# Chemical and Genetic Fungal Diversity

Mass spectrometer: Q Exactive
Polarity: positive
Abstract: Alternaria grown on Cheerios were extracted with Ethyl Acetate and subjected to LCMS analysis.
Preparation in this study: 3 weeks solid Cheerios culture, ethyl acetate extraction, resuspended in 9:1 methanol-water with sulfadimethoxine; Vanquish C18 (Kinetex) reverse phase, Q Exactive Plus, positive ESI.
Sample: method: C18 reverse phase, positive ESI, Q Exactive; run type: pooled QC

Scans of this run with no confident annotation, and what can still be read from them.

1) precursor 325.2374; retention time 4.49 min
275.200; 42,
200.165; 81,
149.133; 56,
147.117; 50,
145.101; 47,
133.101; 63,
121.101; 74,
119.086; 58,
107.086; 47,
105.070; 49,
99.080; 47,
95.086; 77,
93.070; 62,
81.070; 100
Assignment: Likely formula C19H32O4 ([M+H]+, ion C19H33O4+).
Peaks: 81.070: C6H9+; 93.070: C7H9+; 95.086: C7H11+; 99.080: C6H11O+; 105.070: C8H9+; 107.086: C8H11+; 119.086: C9H11+; 121.101: C9H13+; 133.101: C10H13+; 145.101: C11H13+; 147.117: C11H15+; 149.133: C11H17+; 275.200: C18H27O2+

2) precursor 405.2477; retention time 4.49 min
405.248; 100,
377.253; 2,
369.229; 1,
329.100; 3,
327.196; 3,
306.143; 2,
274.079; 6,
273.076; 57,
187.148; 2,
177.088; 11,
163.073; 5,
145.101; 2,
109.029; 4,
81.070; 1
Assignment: Ion formula C19H34N4NaO4+; adduct and structure open. Another ion of the same compound would help confirm this.

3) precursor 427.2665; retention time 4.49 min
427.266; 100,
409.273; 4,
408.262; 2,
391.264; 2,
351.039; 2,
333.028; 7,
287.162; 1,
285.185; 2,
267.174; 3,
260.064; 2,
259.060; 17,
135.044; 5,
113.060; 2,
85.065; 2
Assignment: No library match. Formula: undetermined. By mass alone: 113.060 C6H9O2+, 85.065 C5H9O+.

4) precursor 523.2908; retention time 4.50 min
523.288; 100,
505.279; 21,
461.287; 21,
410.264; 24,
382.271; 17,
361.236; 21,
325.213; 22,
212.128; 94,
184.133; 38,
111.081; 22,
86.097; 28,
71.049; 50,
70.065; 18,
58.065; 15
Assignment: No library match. Formula: undetermined. Neutral losses: C2H8NO4P to 382.271. By mass alone: 111.081 C7H11O+, 86.097 C5H12N+, 71.049 C4H7O+, 70.065 C4H8N+, 58.065 C3H8N+. Possible markers: 86.097 (leucine or isoleucine immonium), 70.065 (proline immonium).

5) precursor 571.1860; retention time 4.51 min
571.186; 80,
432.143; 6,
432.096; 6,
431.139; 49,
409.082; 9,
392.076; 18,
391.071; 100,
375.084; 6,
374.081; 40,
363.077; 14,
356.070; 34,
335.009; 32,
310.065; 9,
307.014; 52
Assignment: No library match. Formula candidates: C27H31N4O8S+ (94% of fragment height).

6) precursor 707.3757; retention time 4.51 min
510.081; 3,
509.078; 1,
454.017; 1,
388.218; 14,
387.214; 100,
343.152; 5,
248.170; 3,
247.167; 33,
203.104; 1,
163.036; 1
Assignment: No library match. Formula candidates: C39H56NaO10+ (82% of fragment height).

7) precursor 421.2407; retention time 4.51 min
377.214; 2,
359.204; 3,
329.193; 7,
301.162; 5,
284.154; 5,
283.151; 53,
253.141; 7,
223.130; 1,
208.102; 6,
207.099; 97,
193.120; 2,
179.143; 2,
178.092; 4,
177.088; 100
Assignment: [M+H]+ of C16H32N6O7, probably COCOCN(COC)c1nc(N(COC)COC)nc(N(COC)COC)n1.
Peaks: 177.088: C7H9N6+; 207.099: C8H11N6O+; 301.162: C11H21N6O4+; 329.193: C13H25N6O4+
Chance of each structure for C16H32N6O7 [M+H]+: COCOCN(COC)c1nc(N(COC)COC)nc(N(COC)COC)n1: 0.76; none of these: 0.24

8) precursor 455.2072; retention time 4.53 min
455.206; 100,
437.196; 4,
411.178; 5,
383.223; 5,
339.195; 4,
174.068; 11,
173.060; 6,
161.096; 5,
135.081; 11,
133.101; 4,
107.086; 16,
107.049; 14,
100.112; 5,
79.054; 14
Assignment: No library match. Formula candidates: C27H27N4O3+ (95% of fragment height). Neutral losses: H2O to 437.196. By mass alone: 135.081 C9H11O+, 133.101 C10H13+, 107.086 C8H11+, 107.049 C7H7O+, 100.112 C6H14N+, 79.054 C6H7+.

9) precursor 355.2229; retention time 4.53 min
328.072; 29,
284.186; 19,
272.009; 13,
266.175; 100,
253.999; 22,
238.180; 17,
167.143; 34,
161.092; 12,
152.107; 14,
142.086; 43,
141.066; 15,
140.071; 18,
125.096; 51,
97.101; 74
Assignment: Likely formula C18H30N2O5 ([M+H]+, ion C18H31N2O5+).
Peaks: 97.101: C7H13+; 125.096: C8H13O+; 140.071: C7H10NO2+; 141.066: C6H9N2O2+; 142.086: C7H12NO2+; 152.107: C9H14NO+; 161.092: C6H13N2O3+; 167.143: C11H19O+; 238.180: C14H24NO2+; 266.175: C15H24NO3+; 284.186: C15H26NO4+
Chance of each structure for C18H30N2O5 [M+H]+: CCC(C)C1OC(=O)C(C)NC(=O)CN(C)C(=O)C(C)(C)C(=O)C1C: 0.20; none of these: 0.80

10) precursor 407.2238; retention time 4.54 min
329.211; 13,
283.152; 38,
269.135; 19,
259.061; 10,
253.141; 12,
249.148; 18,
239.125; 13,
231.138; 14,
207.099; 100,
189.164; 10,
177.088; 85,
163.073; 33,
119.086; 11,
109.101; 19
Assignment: Ion formula probably C15H31N6O7+.
Peaks: 109.101: C8H13+; 119.086: C9H11+; 163.073: C6H7N6+; 177.088: C7H9N6+; 207.099: C8H11N6O+; 249.148: C13H19N3O2+•; 269.135: C9H21N2O7+
Chance of each structure for C15H30N6O7 [M+H]+: COCOCN(COC)c1nc(N(CO)COC)nc(N(COC)COC)n1: 0.49; none of these: 0.51

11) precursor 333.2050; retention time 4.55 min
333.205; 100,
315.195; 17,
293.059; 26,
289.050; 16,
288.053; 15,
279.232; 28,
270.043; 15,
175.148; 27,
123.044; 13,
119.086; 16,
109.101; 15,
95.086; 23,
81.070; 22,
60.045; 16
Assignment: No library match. Formula: undetermined. Neutral losses: H2O to 315.195. By mass alone: 123.044 C7H7O2+, 119.086 C9H11+, 109.101 C8H13+, 95.086 C7H11+, 81.070 C6H9+, 60.045 C2H6NO+.

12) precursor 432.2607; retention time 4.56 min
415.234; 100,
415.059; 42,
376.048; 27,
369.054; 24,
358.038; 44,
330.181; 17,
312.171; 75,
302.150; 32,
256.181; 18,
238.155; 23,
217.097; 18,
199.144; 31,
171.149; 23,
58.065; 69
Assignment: Tentatively Tentoxin, CC(C)CC1NC(=O)C(C)N(C)C(=O)CNC(=O)C(=Cc2ccccc2)N(C)C1=O or a related isomer (C22H30N4O4, [M+NH4]+). Class: Carboxylic acids and derivatives.
Peaks: 58.065: C3H8N+; 171.149: C9H19N2O+; 199.144: C10H19N2O2+; 217.097: C12H13N2O2+; 238.155: C12H20N3O2+; 256.181: C16H22N3+; 302.150: C16H20N3O3+; 312.171: C18H22N3O2+; 330.181: C18H24N3O3+; 415.234: C22H31N4O4+
Chance of each structure for C22H30N4O4 [M+NH4]+: Tentoxin, CC(C)CC1NC(=O)C(C)N(C)C(=O)CNC(=O)C(=Cc2ccccc2)N(C)C1=O: 0.66; none of these: 0.34

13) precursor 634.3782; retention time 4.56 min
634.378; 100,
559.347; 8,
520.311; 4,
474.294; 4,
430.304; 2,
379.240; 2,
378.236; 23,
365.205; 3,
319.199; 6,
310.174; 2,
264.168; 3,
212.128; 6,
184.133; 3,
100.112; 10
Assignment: Likely formula C30H53N5O8 ([M+Na]+, ion C30H53N5NaO8+).
Peaks: 100.112: C6H14N+; 184.133: C10H18NO2+; 212.128: C11H18NO3+; 264.168: C12H23N3NaO2+; 310.174: C13H25N3NaO4+; 319.199: C16H28N2NaO3+; 365.205: C17H30N2NaO5+; 520.311: C24H43N5NaO6+; 559.347: C28H48N4NaO6+; 634.378: C30H53N5NaO8+ (precursor)

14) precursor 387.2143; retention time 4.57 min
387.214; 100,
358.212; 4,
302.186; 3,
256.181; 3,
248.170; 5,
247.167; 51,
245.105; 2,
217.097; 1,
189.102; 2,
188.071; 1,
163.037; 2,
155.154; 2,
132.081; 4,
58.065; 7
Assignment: Likely formula C21H32O5 ([M+Na]+, ion C21H32NaO5+).
Peaks: 163.037: C7H8NaO3+; 247.167: C14H24NaO2+; 387.214: C21H32NaO5+ (precursor)
Chance of each structure for C21H32O5 [M+Na]+: Talarolutin B, CC1CC(=O)C2=C(O1)OC1(C)CCC3C(C)(C)C(O)CC(O)C3(C)C1C2: 0.14; Tricycloalternarene 6a, CC(CCC(O)C(C)(C)O)C1=CCC2(C)OC3=C(CC12)C(=O)CCC3O: 0.03; Tricycloalternarene 6b, CC(CCC(O)C(C)(C)O)C1=CCC2(C)OC3=C(CC12)C(=O)C(O)CC3: 0.03; none of these: 0.80

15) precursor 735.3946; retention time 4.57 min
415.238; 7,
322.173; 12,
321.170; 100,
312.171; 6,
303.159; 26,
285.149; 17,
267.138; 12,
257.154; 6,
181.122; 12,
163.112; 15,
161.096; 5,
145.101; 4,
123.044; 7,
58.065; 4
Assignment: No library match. Formula: undetermined. By mass alone: 163.112 C11H15O+, 123.044 C7H7O2+.
